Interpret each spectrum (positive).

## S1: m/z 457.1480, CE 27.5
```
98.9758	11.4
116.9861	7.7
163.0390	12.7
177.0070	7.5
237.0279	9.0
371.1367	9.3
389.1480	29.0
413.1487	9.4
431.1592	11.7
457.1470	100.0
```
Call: Probably not a sample metabolite as such: calcium adduct ion, CaC18H29N2O9+. Confidence 0.53.

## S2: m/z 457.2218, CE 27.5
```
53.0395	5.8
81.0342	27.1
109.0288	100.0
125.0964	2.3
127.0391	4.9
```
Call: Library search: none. Formula candidates: C26H33O7+ (score 0.77, explains 89%). If C26H33O7+: fragments: 127.0391 C6H7O3+, 109.0288 C6H5O2+, 81.0342 C5H5O+, 53.0395 C4H5+.

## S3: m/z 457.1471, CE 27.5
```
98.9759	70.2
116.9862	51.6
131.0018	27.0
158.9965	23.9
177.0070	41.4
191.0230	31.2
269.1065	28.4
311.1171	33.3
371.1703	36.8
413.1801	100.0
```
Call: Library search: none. No confident formula.

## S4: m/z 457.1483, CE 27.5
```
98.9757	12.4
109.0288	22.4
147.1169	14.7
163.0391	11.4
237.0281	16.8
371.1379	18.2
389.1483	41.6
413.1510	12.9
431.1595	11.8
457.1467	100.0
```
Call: Likely metal adduct ion. Confidence 0.52.

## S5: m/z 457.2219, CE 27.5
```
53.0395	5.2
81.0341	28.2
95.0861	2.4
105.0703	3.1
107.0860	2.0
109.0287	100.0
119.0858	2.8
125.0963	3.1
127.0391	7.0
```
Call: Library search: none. Formula candidates: C26H33O7+ (score 0.80, explains 92%). If C26H33O7+: fragments: 127.0391 C6H7O3+, 109.0287 C6H5O2+, 81.0341 C5H5O+, 53.0395 C4H5+.

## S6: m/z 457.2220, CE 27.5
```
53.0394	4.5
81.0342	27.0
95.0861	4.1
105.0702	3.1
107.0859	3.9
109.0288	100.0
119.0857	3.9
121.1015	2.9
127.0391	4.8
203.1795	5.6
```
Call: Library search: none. Formula candidates: C26H33O7+ (score 0.80, explains 92%). If C26H33O7+: assigned ions: 203.1795 C15H23+, 127.0391 C6H7O3+, 109.0288 C6H5O2+, 95.0861 C7H11+, 81.0342 C5H5O+, 53.0394 C4H5+.

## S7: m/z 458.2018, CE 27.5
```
70.0659	46.6
85.0292	82.1 = C4H5O2+
86.0970	51.0
91.0548	88.2 = C7H7+
97.0290	45.3 = C5H5O2+
103.0394	48.7 = C4H7O3+
127.0393	100.0 = C6H7O3+
145.0497	55.4 = C6H9O4+
372.1702	43.6
414.1822	98.3
```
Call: Best ion formula, uncertain: C21H32NO10+. Confidence 0.82.

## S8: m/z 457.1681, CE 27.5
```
70.0658	2.3
163.0392	1.4 = C9H7O3+
209.1153	5.4 = C10H18NaO3+
327.1054	1.7 = C13H20NaO8+ (C6H10O3 lost)
371.1677	9.9 = C16H28NaO8+ (C3H2O3 lost)
395.1664	2.4
413.1782	26.3 = C18H30NaO9+ (CO2 lost)
414.1829	1.4
439.1559	2.0
457.1681	100.0 = C19H30NaO11+ precursor
```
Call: Ion C19H30NaO11+, likely [M+Na]+ of C19H30O11; structure open. Confidence 0.88.

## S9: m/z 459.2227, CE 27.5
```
81.0706	11.1 = C6H9+
85.0291	9.2 = C4H5O2+
95.0861	13.5 = C7H11+
105.0703	11.5 = C8H9+
107.0860	10.0 = C8H11+
119.0859	39.7 = C9H11+
133.1013	51.0 = C10H13+
135.1169	12.3 = C10H15+
175.1483	100.0 = C13H19+
193.1588	9.8 = C13H21O+
```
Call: Ion C22H35O10+, likely [M+H]+ of C22H34O10; structure open. Confidence 0.81.

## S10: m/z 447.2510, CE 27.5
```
67.0550	53.0 = C5H7+
79.0549	32.1 = C6H7+
81.0706	52.8 = C6H9+
93.0704	37.6 = C7H9+
95.0861	38.3 = C7H11+
107.0860	23.6 = C8H11+
113.0002	50.9 = CH6O4P+
121.1012	19.5 = C9H13+
261.2219	20.1 = C18H29O+ (C4H11O6P lost)
335.2578	100.0 = C21H35O3+ (CH5O4P lost)
```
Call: Best ion formula, uncertain: C22H40O7P+. Confidence 0.54.
Ranked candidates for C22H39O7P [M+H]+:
- CCC=CCC=CCC=CCCCCCCCC(=O)OCC(O)COP(=O)(O)OC (in silico) 0.17
- not listed 0.83

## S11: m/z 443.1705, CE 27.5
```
181.0862	34.7 = C10H13O3+
215.0703	21.0 = C13H11O3+
291.1016	16.4 = C19H15O3+ (C5H12O5 lost)
303.1008	23.0
319.0965	25.9
334.1201	52.9 = C21H18O4+•
337.1068	17.0 = C20H17O5+ (C4H10O3 lost)
352.1306	35.0 = C21H20O5+•
365.1386	100.0 = C22H21O5+ (C2H6O3 lost)
383.1486	21.7 = C22H23O6+ (C2H4O2 lost)
```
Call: Ion C24H27O8+, likely [M+H]+ of C24H26O8; structure open. Confidence 0.80.

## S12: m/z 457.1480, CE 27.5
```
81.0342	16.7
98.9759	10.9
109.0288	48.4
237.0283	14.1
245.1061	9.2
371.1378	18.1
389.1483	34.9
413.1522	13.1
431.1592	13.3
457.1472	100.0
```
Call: Likely metal adduct ion. Confidence 0.52.

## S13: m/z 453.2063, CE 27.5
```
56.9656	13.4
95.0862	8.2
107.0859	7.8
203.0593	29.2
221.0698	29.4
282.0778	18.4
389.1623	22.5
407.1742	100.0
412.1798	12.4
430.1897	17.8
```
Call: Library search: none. No confident formula. By mass alone: 107.0859 C8H11+, 95.0862 C7H11+.

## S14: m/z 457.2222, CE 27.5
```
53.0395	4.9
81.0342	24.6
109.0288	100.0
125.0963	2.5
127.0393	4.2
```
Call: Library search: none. Formula candidates: C26H33O7+ (score 0.77, explains 89%). If C26H33O7+: main product ions: 127.0393 C6H7O3+, 109.0288 C6H5O2+, 81.0342 C5H5O+, 53.0395 C4H5+.

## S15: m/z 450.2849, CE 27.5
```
57.0708	26.7 = C4H9+
83.0498	59.5 = C5H7O+
95.0862	28.3 = C7H11+
119.0857	29.1 = C9H11+
299.2008	36.8 = C20H27O2+ (C5H13NO4 lost)
300.2898	30.5
317.2110	100.0 = C20H29O3+ (C5H11NO3 lost)
338.0266	42.3
393.0869	24.2
394.0901	91.8
```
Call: Ion C25H40NO6+, likely [M+NH4]+ of C25H36O6; structure open. Confidence 0.84.

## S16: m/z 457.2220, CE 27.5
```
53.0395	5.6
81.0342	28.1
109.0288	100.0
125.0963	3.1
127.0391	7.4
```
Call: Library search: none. Formula candidates: C26H33O7+ (score 0.85, explains 90%). If C26H33O7+: assigned ions: 127.0391 C6H7O3+, 109.0288 C6H5O2+, 81.0342 C5H5O+, 53.0395 C4H5+.

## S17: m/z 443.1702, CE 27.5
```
229.0857	9.6 = C14H13O3+
247.0753	11.1 = C17H11O2+ (C7H16O6 lost)
291.1013	13.5 = C19H15O3+ (C5H12O5 lost)
293.0804	8.2 = C18H13O4+ (C6H14O4 lost)
319.0959	7.9
323.1272	8.0
351.1232	14.0 = C21H19O5+ (C3H8O3 lost)
353.1021	9.4 = C20H17O6+ (C4H10O2 lost)
368.1257	12.3 = C21H20O6+•
383.1488	100.0 = C22H23O6+ (C2H4O2 lost)
```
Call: Ion C24H27O8+, likely [M+H]+ of C24H26O8; structure open. Confidence 0.71.

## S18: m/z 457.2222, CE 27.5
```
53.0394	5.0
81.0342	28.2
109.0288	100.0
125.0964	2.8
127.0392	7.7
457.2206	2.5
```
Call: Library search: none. Formula candidates: C26H33O7+ (score 0.81, explains 90%). If C26H33O7+: assigned ions: 127.0392 C6H7O3+, 109.0288 C6H5O2+, 81.0342 C5H5O+, 53.0394 C4H5+.

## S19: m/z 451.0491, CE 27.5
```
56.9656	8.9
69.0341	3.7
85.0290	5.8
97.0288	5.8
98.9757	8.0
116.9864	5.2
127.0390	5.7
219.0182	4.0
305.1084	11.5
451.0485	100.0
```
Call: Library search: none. No confident formula. By mass alone: 127.0390 C6H7O3+, 97.0288 C5H5O2+, 85.0290 C4H5O2+, 69.0341 C4H5O+.

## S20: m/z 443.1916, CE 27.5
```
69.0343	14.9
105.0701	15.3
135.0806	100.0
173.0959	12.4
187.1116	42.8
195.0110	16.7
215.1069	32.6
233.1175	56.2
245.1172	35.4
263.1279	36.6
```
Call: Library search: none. No confident formula. Neutral losses: C6H12O6 to 263.1279. By mass alone: 135.0806 C9H11O+, 105.0701 C8H9+, 69.0343 C4H5O+.

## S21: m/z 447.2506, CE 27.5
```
67.0550	39.5 = C5H7+
79.0549	22.6 = C6H7+
81.0706	41.6 = C6H9+
93.0704	29.4 = C7H9+
95.0861	32.7 = C7H11+
113.0001	100.0 = CH6O4P+
169.0261	48.2 = C4H10O5P+
261.2215	25.5 = C18H29O+ (C4H11O6P lost)
335.2578	85.9 = C21H35O3+ (CH5O4P lost)
447.2509	30.7 = C22H40O7P+ precursor
```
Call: Best ion formula, uncertain: C22H40O7P+. Confidence 0.58.
Ranked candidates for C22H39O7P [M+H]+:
- CCC=CCC=CCC=CCCCCCCCC(=O)OCC(O)COP(=O)(O)OC (in silico) 0.15
- not listed 0.85

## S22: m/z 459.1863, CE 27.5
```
79.0549	24.3 = C6H7+
85.0291	43.4 = C4H5O2+
93.0704	47.5 = C7H9+
105.0703	41.6 = C8H9+
107.0860	100.0 = C8H11+
145.1013	35.5 = C11H13+
163.1118	80.2 = C11H15O+
191.1067	67.5 = C12H15O2+
283.1541	30.9 = C15H23O5+ (C6H8O6 lost)
459.1862	49.2 = C21H31O11+ precursor
```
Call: Best ion formula, uncertain: C21H31O11+. Confidence 0.87.

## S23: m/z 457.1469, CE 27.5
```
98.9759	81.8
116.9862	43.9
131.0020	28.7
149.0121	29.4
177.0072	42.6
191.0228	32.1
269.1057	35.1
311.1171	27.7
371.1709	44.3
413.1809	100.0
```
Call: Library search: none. No confident formula.

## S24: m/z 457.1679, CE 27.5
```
81.0705	1.7 = C6H9+
109.0289	4.2 = C6H5O2+
191.1044	2.3 = C10H16NaO2+
209.1150	9.0 = C10H18NaO3+
237.1104	2.1 = C11H18NaO4+
245.0634	1.6 = C8H14NaO7+
289.0525	3.1
371.1680	12.2 = C16H28NaO8+ (C3H2O3 lost)
413.1783	28.9 = C18H30NaO9+ (CO2 lost)
457.1679	100.0 = C19H30NaO11+ precursor
```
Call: Ion C19H30NaO11+, likely [M+Na]+ of C19H30O11; structure open. Confidence 0.88.

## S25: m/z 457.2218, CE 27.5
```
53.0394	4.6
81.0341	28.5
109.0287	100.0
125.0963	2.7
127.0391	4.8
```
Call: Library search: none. Formula candidates: C26H33O7+ (score 0.77, explains 90%). If C26H33O7+: main product ions: 127.0391 C6H7O3+, 109.0287 C6H5O2+, 81.0341 C5H5O+, 53.0394 C4H5+.

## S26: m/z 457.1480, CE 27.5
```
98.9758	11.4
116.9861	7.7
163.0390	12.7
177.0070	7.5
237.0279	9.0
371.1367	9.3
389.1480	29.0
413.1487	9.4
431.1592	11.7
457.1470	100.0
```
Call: Probably not a sample metabolite as such: calcium adduct ion, CaC18H29N2O9+. Confidence 0.53.

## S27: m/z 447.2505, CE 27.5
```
67.0551	38.7 = C5H7+
81.0706	40.8 = C6H9+
93.0704	26.9 = C7H9+
95.0861	31.2 = C7H11+
113.0002	100.0 = CH6O4P+
136.9999	24.0 = C3H6O4P+
169.0263	55.5 = C4H10O5P+
261.2214	25.4 = C18H29O+ (C4H11O6P lost)
335.2581	70.6 = C21H35O3+ (CH5O4P lost)
447.2507	41.3 = C22H40O7P+ precursor
```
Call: Best ion formula, uncertain: C22H40O7P+. Confidence 0.58.
Ranked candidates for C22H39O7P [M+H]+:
- CCC=CCC=CCC=CCCCCCCCC(=O)OCC(O)COP(=O)(O)OC (in silico) 0.15
- not listed 0.85

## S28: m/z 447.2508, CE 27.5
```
55.0551	16.4 = C4H7+
67.0551	42.5 = C5H7+
79.0549	27.0 = C6H7+
81.0706	43.7 = C6H9+
93.0704	30.0 = C7H9+
95.0861	35.1 = C7H11+
107.0861	20.9 = C8H11+
113.0002	48.5 = CH6O4P+
169.0261	19.7 = C4H10O5P+
335.2581	100.0 = C21H35O3+ (CH5O4P lost)
```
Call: Best ion formula, uncertain: C22H40O7P+. Confidence 0.54.
Ranked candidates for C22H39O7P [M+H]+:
- CCC=CCC=CCC=CCCCCCCCC(=O)OCC(O)COP(=O)(O)OC (in silico) 0.17
- not listed 0.83

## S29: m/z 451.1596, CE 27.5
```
69.0707	9.5 = C5H9+
81.0707	9.3 = C6H9+
85.0290	9.7 = C4H5O2+
97.0653	61.3 = C6H9O+
161.0233	13.3 = C9H5O3+
163.0391	30.3 = C9H7O3+
173.0236	26.5
215.0703	38.3 = C13H11O3+
259.0967	100.0 = C15H15O4+ (C7H12O6 lost)
451.1577	44.3 = C22H27O10+ precursor
```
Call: Best ion formula, uncertain: C22H27O10+. Confidence 0.82.

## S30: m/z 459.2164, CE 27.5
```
80.0502	12.5 = C5H6N+
81.0342	10.4 = C5H5O+
85.0291	9.7 = C4H5O2+
109.0289	18.4 = C6H5O2+
114.0376	12.2 = C5H8NS+
127.0392	20.2 = C6H7O3+
142.0323	100.0 = C6H8NOS+
170.0271	32.1 = C7H8NO2S+
211.0966	52.3 = C11H15O4+
245.0592	45.3 = C9H13N2O4S+
```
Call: Best ion formula, uncertain: C21H35N2O7S+. Confidence 0.70.

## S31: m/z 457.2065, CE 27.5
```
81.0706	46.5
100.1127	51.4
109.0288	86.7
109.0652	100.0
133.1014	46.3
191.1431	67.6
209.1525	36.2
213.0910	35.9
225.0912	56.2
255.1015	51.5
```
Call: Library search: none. No confident formula. Neutral losses: C12H20O10 to 133.1014. By mass alone: 133.1014 C10H13+, 109.0652 C7H9O+, 109.0288 C6H5O2+, 100.1127 C6H14N+, 81.0706 C6H9+.

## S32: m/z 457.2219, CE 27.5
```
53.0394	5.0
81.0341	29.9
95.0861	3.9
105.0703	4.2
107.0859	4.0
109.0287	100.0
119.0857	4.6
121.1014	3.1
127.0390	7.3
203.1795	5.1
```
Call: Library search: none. Formula candidates: C26H33O7+ (score 0.80, explains 92%). If C26H33O7+: fragments: 203.1795 C15H23+, 127.0390 C6H7O3+, 119.0857 C9H11+, 109.0287 C6H5O2+, 107.0859 C8H11+, 105.0703 C8H9+, 81.0341 C5H5O+, 53.0394 C4H5+.

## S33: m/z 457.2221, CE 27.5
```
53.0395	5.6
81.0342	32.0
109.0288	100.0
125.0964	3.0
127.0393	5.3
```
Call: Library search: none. Formula candidates: C26H33O7+ (score 0.85, explains 87%). If C26H33O7+: fragment formulas: 127.0393 C6H7O3+, 109.0288 C6H5O2+, 81.0342 C5H5O+, 53.0395 C4H5+.

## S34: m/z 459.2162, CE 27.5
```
80.0502	12.3 = C5H6N+
81.0706	6.9 = C6H9+
95.0861	8.6 = C7H11+
109.0288	11.1 = C6H5O2+
114.0375	12.2 = C5H8NS+
127.0392	11.4 = C6H7O3+
142.0322	100.0 = C6H8NOS+
162.0220	6.5 = C5H8NO3S+
170.0271	34.8 = C7H8NO2S+
245.0592	43.2 = C9H13N2O4S+
```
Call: Best ion formula, uncertain: C21H35N2O7S+. Confidence 0.70.

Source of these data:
Organism listed for the study: Solidago canadensis
Instrument: Q Exactive
Data set: Reference metabolome of Solidago canadensis, several tissues, redundant spectra removed
